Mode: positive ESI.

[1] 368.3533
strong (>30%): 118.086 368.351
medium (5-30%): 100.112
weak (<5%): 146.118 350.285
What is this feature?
Best ion formula, uncertain: C23H46NO2+. (p = 0.81). tR 706 s.
Assigned peaks: m/z 368.351 C23H46NO2+ (precursor); m/z 118.086 C5H12NO2+; m/z 100.112 C6H14N+

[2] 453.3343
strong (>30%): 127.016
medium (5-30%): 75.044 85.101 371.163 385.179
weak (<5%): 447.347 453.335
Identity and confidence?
Fragments with one fitting formula: 85.101 C6H13+, 75.044 C3H7O2+. Formula candidates: C23H50O6P+ (65% of fragment height). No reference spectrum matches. tR 727 s.

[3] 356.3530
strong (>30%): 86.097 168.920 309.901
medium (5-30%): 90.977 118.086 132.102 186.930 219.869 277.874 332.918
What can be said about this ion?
Best ion formula, uncertain: C22H46NO2+. tR 785 s.

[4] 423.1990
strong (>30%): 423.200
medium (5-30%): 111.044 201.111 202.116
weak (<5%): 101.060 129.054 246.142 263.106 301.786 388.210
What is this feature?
Ion formula C20H32NaO8+; adduct and structure open. This ion alone may not settle the call. tR 803 s.

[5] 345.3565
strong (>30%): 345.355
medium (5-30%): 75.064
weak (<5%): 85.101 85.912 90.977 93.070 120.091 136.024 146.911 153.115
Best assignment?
Fragments with one fitting formula: 93.070 C7H9+, 85.101 C6H13+. No confident formula. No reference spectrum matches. tR 734 s.

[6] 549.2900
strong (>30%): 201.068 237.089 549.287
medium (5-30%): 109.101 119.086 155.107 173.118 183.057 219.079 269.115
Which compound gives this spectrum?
Fragments with one fitting formula: 173.118 C9H17O3+, 155.107 C9H15O2+, 119.086 C9H11+, 109.101 C8H13+. No confident formula. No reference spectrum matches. tR 727 s.

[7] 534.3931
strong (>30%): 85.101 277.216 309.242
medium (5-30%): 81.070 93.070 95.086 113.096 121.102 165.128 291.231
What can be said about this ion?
Fragments with one fitting formula: 165.128 C11H17O+, 113.096 C7H13O+, 95.086 C7H11+, 93.070 C7H9+, 85.101 C6H13+, 81.070 C6H9+. No confident formula. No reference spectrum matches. tR 744 s.

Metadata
Source given for the study: environmental samples
MS platform: Q Exactive
Study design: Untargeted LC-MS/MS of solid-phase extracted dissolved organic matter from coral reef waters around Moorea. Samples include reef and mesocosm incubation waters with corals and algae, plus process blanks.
Setting: coral reef, Moorea
Material: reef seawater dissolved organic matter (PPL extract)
Extract: solid-phase extraction (PPL)
Study: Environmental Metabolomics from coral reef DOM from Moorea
